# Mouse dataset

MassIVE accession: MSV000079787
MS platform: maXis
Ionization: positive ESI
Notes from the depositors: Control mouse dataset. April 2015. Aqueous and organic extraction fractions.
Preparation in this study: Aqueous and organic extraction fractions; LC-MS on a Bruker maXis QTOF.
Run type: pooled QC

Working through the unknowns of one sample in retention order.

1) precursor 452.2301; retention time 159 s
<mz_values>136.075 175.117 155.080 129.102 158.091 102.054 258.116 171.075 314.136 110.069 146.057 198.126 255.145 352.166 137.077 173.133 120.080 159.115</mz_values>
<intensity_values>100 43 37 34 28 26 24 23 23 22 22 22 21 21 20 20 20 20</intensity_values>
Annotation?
By mass alone: 171.075 C7H11N2O3+, 136.075 C8H10NO+, 129.102 C6H13N2O+, 120.080 C8H10N+, 102.054 C4H8NO2+. Possible markers: 136.075 (tyrosine immonium), 120.080 (phenylalanine immonium).

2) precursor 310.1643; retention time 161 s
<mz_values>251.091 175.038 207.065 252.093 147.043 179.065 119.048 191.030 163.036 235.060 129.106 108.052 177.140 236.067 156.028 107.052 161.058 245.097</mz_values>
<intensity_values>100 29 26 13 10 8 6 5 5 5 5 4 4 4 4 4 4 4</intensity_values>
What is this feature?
Ion formula probably C16H24NO5+. This spectrum alone may not be enough to confirm it.
Assigned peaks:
m/z 119.048 C8H7O+
m/z 147.043 C9H7O2+
m/z 207.065 C11H11O4+
m/z 251.091 C13H15O5+

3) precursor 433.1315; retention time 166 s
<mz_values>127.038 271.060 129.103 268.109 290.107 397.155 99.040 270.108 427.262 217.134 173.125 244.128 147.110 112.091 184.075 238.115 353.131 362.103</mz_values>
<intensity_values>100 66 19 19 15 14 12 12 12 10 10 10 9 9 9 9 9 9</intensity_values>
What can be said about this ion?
Precursor loses HCl to 397.155. By mass alone: 129.103 C6H13N2O+.

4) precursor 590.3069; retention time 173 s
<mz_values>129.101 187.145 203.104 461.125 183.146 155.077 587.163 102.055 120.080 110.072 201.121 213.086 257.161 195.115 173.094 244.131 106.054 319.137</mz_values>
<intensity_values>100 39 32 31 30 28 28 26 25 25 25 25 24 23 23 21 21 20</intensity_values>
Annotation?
By mass alone: 120.080 C8H10N+, 102.055 C4H8NO2+. Possible markers: 120.080 (phenylalanine immonium).

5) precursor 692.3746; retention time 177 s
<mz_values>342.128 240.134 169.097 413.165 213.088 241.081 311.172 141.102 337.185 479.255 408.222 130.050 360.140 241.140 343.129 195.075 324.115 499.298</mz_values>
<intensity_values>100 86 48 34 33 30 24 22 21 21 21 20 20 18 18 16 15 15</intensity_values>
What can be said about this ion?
By mass alone: 130.050 C5H8NO3+.

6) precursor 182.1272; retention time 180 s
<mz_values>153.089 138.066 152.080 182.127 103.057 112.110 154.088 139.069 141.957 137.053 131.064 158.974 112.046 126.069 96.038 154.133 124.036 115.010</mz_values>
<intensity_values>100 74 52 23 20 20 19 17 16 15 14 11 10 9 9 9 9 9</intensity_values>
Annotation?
Ion formula probably C9H16N3O+. A better scan would help confirm this.
Assigned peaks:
m/z 138.066 C6H8N3O+
m/z 152.080 C7H10N3O+
m/z 153.089 C7H11N3O+•
m/z 154.133 C8H16N3+
m/z 182.127 C9H16N3O+ (precursor)

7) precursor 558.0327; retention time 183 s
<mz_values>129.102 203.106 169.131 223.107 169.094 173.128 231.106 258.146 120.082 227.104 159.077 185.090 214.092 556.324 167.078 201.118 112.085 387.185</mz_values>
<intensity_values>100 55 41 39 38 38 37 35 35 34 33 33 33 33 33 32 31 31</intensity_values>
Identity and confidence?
By mass alone: 129.102 C6H13N2O+.

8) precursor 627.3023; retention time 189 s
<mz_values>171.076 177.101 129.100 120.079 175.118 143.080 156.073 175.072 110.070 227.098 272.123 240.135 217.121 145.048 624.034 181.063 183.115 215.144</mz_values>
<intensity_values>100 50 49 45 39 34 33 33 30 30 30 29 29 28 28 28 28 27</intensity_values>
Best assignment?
By mass alone: 171.076 C7H11N2O3+, 110.070 C5H8N3+. Possible markers: 110.070 (histidine immonium).

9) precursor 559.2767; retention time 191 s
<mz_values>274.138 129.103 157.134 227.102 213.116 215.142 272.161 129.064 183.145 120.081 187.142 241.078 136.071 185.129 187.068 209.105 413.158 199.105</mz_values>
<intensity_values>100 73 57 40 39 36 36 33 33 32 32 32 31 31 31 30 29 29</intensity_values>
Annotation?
By mass alone: 129.103 C6H13N2O+, 120.081 C8H10N+. Possible markers: 120.081 (phenylalanine immonium).

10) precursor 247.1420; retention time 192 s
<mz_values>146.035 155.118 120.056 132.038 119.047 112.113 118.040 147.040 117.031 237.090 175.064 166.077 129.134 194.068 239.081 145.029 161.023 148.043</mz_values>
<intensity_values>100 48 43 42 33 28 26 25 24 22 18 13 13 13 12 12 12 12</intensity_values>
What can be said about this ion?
By mass alone: 155.118 C8H15N2O+.

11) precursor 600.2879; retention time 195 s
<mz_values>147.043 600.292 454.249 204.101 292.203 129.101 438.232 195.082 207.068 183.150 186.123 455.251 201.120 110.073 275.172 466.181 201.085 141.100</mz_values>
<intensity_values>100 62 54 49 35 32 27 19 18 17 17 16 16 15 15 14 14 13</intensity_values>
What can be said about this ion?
Likely formula C31H41N3O9 ([M+H]+, ion C31H42N3O9+). A better scan would help confirm this.
Assigned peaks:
m/z 129.101 C6H13N2O+
m/z 147.043 C9H7O2+
m/z 186.123 C8H16N3O2+
m/z 204.101 C12H14NO2+
m/z 207.068 C14H9NO+•
m/z 438.232 C22H34N2O7+•
m/z 454.249 C29H32N3O2+
m/z 466.181 C21H28N3O9+
m/z 600.292 C31H42N3O9+ (precursor)
Possible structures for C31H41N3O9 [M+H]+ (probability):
O=C(C=Cc1ccc(O)cc1)NCCCCNCCCNC(=O)C=Cc1ccc(OC2OC(CO)C(O)C(O)C2O)cc1 (in silico), p=0.08
NCCCNCCCC(C(=O)C=Cc1ccc(O)cc1)N(C(=O)C=Cc1ccc(O)cc1)C1OC(CO)C(O)C(O)C1O, p=0.05
other, p=0.87

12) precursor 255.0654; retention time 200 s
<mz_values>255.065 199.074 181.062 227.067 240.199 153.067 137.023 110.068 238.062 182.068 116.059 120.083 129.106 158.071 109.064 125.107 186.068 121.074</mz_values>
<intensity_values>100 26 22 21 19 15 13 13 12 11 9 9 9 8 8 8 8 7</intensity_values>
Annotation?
Ion formula probably C15H11O4+.

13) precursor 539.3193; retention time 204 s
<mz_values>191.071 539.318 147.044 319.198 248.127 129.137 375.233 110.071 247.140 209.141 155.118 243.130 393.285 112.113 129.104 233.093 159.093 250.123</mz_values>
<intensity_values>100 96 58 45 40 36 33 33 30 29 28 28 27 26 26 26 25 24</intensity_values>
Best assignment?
Likely formula C30H42N4O5 ([M+H]+, ion C30H43N4O5+). A better scan would help confirm this.
Assigned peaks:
m/z 110.071 C5H8N3+
m/z 147.044 C9H7O2+
m/z 191.071 C14H9N+•
m/z 209.141 C12H19NO2+•
m/z 233.093 C15H11N3+•
m/z 247.140 C9H19N4O4+
m/z 248.127 C14H18NO3+
m/z 250.123 C17H16NO+
m/z 319.198 C13H27N4O5+
m/z 393.285 C21H37N4O3+
m/z 539.318 C30H43N4O5+ (precursor)
Possible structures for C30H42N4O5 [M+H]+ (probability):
COc1ccc(C=CC(=O)N2CCCCNCCCNC(c3ccc(O)cc3)CC(=O)NCCC2)cc1OC (in silico), p=0.10
other, p=0.90

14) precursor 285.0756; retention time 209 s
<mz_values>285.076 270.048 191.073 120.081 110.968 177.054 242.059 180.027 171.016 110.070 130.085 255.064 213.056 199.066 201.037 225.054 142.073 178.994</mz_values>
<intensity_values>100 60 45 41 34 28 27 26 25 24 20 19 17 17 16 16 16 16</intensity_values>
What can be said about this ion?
Precursor loses CH2O to 255.064, C2H4O2 to 225.054. By mass alone: 120.081 C8H10N+, 110.070 C5H8N3+. Possible markers: 120.081 (phenylalanine immonium), 110.070 (histidine immonium).

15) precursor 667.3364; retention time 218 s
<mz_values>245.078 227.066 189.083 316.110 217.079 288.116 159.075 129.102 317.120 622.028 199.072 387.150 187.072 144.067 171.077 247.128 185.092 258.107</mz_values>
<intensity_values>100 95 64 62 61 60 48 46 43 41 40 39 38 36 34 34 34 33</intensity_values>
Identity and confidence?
By mass alone: 159.075 C6H11N2O3+, 129.102 C6H13N2O+.

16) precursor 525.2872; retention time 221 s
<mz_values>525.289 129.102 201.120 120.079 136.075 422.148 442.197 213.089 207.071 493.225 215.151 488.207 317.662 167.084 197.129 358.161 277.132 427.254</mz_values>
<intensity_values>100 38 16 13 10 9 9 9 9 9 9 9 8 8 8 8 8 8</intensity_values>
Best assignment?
By mass alone: 129.102 C6H13N2O+.

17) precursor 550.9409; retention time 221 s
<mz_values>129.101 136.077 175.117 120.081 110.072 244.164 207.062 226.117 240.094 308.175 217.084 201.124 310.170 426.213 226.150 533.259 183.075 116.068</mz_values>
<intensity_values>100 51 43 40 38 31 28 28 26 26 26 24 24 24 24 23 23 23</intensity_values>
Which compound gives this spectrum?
By mass alone: 120.081 C8H10N+. Possible markers: 120.081 (phenylalanine immonium).

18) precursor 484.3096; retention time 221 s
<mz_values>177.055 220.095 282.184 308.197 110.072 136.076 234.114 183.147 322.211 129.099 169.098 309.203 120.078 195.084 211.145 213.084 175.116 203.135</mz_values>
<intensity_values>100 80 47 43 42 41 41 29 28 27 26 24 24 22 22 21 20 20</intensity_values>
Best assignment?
Ion formula probably C23H42N5O6+. A better scan would help confirm this.
Assigned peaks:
m/z 110.072 C5H8N3+
m/z 136.076 C8H10NO+
m/z 177.055 C10H9O3+
m/z 213.084 C7H11N5O3+•
m/z 234.114 C16H14N2+•
m/z 308.197 C16H26N3O3+
m/z 322.211 C17H28N3O3+

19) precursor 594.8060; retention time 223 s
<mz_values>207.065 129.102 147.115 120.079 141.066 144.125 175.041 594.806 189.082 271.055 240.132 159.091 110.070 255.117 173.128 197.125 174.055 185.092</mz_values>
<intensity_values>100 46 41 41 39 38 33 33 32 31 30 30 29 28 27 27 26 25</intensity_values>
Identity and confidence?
By mass alone: 159.091 C10H11N2+, 120.079 C8H10N+, 110.070 C5H8N3+. Possible markers: 159.091 (tryptophan immonium), 120.079 (phenylalanine immonium), 110.070 (histidine immonium).

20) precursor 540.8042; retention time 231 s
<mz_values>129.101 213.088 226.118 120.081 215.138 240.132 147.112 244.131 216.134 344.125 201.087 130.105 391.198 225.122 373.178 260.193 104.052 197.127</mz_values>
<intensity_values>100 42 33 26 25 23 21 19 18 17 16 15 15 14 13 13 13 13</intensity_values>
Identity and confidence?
By mass alone: 147.112 C6H15N2O2+, 120.081 C8H10N+. Possible markers: 120.081 (phenylalanine immonium).

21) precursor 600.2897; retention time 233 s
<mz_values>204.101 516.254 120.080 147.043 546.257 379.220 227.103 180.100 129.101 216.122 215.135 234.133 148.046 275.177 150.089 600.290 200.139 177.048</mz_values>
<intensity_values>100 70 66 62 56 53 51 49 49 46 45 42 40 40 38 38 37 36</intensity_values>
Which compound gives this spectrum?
Likely formula C31H41N3O9 ([M+H]+, ion C31H42N3O9+). A better scan would help confirm this.
Assigned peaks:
m/z 120.080 C8H10N+
m/z 147.043 C9H7O2+
m/z 200.139 C9H18N3O2+
m/z 204.101 C12H14NO2+
m/z 216.122 C10H18NO4+
m/z 227.103 C13H13N3O+•
m/z 234.133 C10H20NO5+
m/z 275.177 C21H23+
m/z 379.220 C20H31N2O5+
m/z 516.254 C28H38NO8+
m/z 546.257 C31H36N3O6+
m/z 600.290 C31H42N3O9+ (precursor)
Possible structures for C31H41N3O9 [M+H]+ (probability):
O=C(C=Cc1ccc(O)cc1)NCCCN(CCCCNCC(=O)C(O)C(O)C(O)CO)C(=O)C=Cc1ccc(O)cc1 (in silico), p=0.12
other, p=0.88

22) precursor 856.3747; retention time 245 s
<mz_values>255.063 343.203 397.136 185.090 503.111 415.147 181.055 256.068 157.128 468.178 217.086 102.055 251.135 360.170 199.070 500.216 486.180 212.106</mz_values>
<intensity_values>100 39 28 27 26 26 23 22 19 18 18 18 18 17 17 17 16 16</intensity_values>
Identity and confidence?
By mass alone: 102.055 C4H8NO2+.

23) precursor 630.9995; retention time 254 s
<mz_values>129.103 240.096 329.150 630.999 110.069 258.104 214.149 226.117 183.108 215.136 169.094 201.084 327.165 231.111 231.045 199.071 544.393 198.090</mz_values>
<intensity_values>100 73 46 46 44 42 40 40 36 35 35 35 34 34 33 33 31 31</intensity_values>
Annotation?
No confident match or formula.

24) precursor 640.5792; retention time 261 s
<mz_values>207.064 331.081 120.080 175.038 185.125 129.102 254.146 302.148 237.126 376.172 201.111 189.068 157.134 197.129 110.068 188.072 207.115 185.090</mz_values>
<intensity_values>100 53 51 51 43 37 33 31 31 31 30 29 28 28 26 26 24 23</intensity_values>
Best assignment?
By mass alone: 129.102 C6H13N2O+, 120.080 C8H10N+. Possible markers: 120.080 (phenylalanine immonium).

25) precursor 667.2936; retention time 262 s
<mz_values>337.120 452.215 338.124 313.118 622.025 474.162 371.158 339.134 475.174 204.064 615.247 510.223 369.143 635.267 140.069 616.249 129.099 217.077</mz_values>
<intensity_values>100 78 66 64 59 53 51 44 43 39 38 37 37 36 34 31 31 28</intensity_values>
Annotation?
Likely formula C34H42N4O10 ([M+H]+, ion C34H43N4O10+). A better scan would help confirm this.
Assigned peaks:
m/z 140.069 C5H8N4O+•
m/z 204.064 C11H10NO3+
m/z 313.118 C17H17N2O4+
m/z 338.124 C19H18N2O4+•
m/z 369.143 C20H21N2O5+
m/z 371.158 C20H23N2O5+
m/z 452.215 C25H30N3O5+
m/z 474.162 C26H24N3O6+
m/z 475.174 C28H27O7+
m/z 616.249 C33H36N4O8+•
m/z 635.267 C33H39N4O9+
Possible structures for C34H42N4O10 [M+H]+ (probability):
COC(=O)C1C(=O)c2c([nH]c(CC3NC(=O)C(C)=C3CCO)c2C)C1c1[nH]c(CC2NC(=O)C(C(O)CO)=C2C)c(C)c1CCC(=O)O (in silico), p=0.13
other, p=0.87
